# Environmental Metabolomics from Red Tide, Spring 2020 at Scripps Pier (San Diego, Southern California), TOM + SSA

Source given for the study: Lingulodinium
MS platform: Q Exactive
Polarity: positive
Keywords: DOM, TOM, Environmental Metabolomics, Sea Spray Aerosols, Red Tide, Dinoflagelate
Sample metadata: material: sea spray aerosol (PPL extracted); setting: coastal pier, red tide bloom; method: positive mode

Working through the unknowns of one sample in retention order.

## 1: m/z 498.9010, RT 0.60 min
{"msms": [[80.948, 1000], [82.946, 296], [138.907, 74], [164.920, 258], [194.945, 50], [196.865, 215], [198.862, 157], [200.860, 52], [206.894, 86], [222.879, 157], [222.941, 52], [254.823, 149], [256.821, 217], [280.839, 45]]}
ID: Reads as inorganic or metal-containing ion.

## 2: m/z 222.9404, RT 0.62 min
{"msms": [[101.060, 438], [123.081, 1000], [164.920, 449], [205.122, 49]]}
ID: Unassigned.

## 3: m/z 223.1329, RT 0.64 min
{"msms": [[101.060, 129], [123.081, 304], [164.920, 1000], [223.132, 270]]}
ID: C13H19O3+; most likely C13H18O3 as [M+H]+. No structure assigned. Much of the strong signal is not assigned to this ion.

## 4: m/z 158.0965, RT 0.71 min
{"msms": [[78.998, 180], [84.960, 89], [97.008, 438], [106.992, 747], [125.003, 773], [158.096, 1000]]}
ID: Ion formula probably C11H12N+. The call may need more than this one scan. Much of the strong signal is not assigned to this ion.

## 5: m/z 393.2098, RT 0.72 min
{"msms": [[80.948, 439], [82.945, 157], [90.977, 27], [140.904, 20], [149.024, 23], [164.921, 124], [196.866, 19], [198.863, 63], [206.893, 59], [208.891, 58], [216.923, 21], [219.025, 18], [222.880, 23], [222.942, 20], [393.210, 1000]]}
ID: Ion formula probably C16H34NaO9+. Another ion of the same compound would help confirm this.

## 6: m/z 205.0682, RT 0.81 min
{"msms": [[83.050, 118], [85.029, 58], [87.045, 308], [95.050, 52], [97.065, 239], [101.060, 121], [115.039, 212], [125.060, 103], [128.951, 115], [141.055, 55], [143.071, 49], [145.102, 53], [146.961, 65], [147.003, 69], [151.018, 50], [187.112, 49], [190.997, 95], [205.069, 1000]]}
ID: By mass alone: 145.102 C11H13+, 95.050 C6H7O+.

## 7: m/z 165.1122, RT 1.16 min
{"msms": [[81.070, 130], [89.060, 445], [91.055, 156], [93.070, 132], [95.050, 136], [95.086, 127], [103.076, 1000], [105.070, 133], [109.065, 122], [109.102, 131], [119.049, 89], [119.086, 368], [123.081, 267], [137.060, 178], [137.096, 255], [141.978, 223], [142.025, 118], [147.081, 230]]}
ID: [M+H]+ of C7H16O4; a weak lead is Triethylene glycol monomethyl ether, COCCOCCOCCO or something close to it.

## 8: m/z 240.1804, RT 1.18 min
{"msms": [[87.045, 40, "C4H7O2+"], [89.060, 684, "C4H9O2+"], [90.064, 86], [99.045, 48, "C5H7O2+"], [107.071, 64, "C4H11O3+ (piece *OCCOCCO)"], [133.086, 388], [134.090, 76], [151.097, 60, "C6H15O4+ (piece *OCCOCCOCCO)"], [177.113, 58, "C8H17O4+ (C2H9NO lost)"], [195.123, 1000, "C8H19O5+ (C2H7N lost)"], [222.186, 46]]}
ID: Likely 3,6,9,12-Tetraoxatetradecan-1-ol, CCOCCOCCOCCOCCO (C10H22O5, [M+NH4]+). Likely class: Organooxygen compounds.
Ranked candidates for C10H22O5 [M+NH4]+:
  3,6,9,12-Tetraoxatetradecan-1-ol, CCOCCOCCOCCOCCO (72%)
  not listed (28%)

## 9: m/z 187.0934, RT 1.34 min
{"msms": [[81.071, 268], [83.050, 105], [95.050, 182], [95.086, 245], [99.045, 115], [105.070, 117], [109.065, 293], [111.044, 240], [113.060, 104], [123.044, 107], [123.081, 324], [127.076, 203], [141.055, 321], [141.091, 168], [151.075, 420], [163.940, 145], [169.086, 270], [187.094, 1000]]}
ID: Ion formula probably C7H16NaO4+. Another ion of the same compound would help confirm this.

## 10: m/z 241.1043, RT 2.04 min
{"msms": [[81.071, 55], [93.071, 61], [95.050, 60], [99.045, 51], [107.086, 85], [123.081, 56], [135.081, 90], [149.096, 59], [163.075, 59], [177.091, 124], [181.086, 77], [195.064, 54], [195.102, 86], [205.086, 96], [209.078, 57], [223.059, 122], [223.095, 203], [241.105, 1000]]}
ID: Losses from the precursor: H2O to 223.095, CH4O to 209.078. By mass alone: 99.045 C5H7O2+.

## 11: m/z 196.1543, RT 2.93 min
{"msms": [[89.060, 782, "C4H9O2+"], [91.076, 44, "C4H11O2+"], [103.076, 44, "C5H11O2+ (piece *COCCOCC)"], [114.092, 86], [117.091, 1000, "C6H13O2+ (piece *CCOCCOCC)"], [133.086, 394], [179.128, 502, "C8H19O4+ (NH3 lost)"]]}
ID: Likely 2-[2-(2-Ethoxyethoxy)ethoxy]ethanol, CCOCCOCCOCCO (C8H18O4, [M+NH4]+). Likely class: Organooxygen compounds.
Ranked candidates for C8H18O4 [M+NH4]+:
  2-[2-(2-Ethoxyethoxy)ethoxy]ethanol, CCOCCOCCOCCO (74%)
  not listed (26%)

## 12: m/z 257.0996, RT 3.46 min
{"msms": [[93.070, 58, "C7H9+"], [97.065, 77, "C6H9O+"], [99.045, 89, "C5H7O2+"], [109.065, 69, "C7H9O+"], [123.081, 58], [125.060, 60, "C7H9O2+"], [137.060, 68, "C8H9O2+"], [151.075, 83, "C9H11O2+"], [165.091, 79, "C10H13O2+ (H5NaO4 lost)"], [179.070, 83, "C10H11O3+ (H7NaO3 lost)"], [179.107, 57], [193.086, 120], [203.107, 63], [221.082, 76], [221.117, 100], [239.091, 93], [239.128, 69], [257.100, 1000, "C10H18NaO6+ (precursor)"]]}
ID: Ion formula C10H18NaO6+; adduct and structure open. Another ion of the same compound would help confirm this.

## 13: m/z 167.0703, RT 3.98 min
{"msms": [[79.055, 151, "C6H7+ (C3H4O3 lost)"], [81.071, 104, "C6H9+ (C3H2O3 lost)"], [84.960, 1000], [91.055, 87, "C7H7+ (C2H4O3 lost)"], [93.070, 276, "C7H9+ (C2H2O3 lost)"], [95.050, 167, "C6H7O+ (C3H4O2 lost)"], [97.065, 201, "C6H9O+ (C3H2O2 lost)"], [102.971, 252], [107.086, 615], [109.065, 413, "C7H9O+ (C2H2O2 lost)"], [120.981, 124], [121.065, 194, "C8H9O+ (CH2O2 lost)"], [121.101, 324], [125.060, 291, "C7H9O2+ (C2H2O lost)"], [125.096, 89], [149.060, 122, "C9H9O2+ (H2O lost)"], [149.096, 231], [167.070, 405, "C9H11O3+ (precursor)"]]}
ID: C9H11O3+; most likely C9H10O3 as [M+H]+. No structure assigned.

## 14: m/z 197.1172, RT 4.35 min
{"msms": [[93.070, 232, "C7H9+"], [95.086, 203, "C7H11+"], [99.045, 186, "C5H7O2+ (C6H10O lost)"], [105.070, 177, "C8H9+ (C3H8O3 lost)"], [107.086, 472, "C8H11+ (C3H6O3 lost)"], [109.065, 253, "C7H9O+ (C4H8O2 lost)"], [109.102, 184, "C8H13+ (C3H4O3 lost)"], [119.086, 217, "C9H11+ (C2H6O3 lost)"], [123.081, 206], [133.101, 587], [135.117, 314, "C10H15+ (CH2O3 lost)"], [137.060, 230, "C8H9O2+ (C3H8O lost)"], [137.096, 405, "C9H13O+ (C2H4O2 lost)"], [151.076, 229, "C9H11O2+ (C2H6O lost)"], [151.112, 390, "C10H15O+ (CH2O2 lost)"], [161.096, 406, "C11H13O+ (2 H2O lost)"], [179.107, 1000, "C11H15O2+ (H2O lost)"], [197.119, 605, "C11H17O3+ (precursor)"]]}
ID: Likely Loliolide, CC1(C)CC(O)CC2(C)OC(=O)C=C12 or a close isomer (C11H16O3, [M+H]+). Likely class: Benzofurans.
Ranked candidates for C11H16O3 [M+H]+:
  Loliolide, CC1(C)CC(O)CC2(C)OC(=O)C=C12 (41%)
  not listed (59%)

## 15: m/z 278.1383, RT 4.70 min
{"msms": [[99.045, 48, "C5H7O2+"], [246.113, 1000, "C14H16NO3+ (CH4O lost)"], [278.139, 270, "C15H20NO4+ (precursor)"]]}
ID: C15H20NO4+; most likely C15H19NO4 as [M+H]+. No structure assigned.
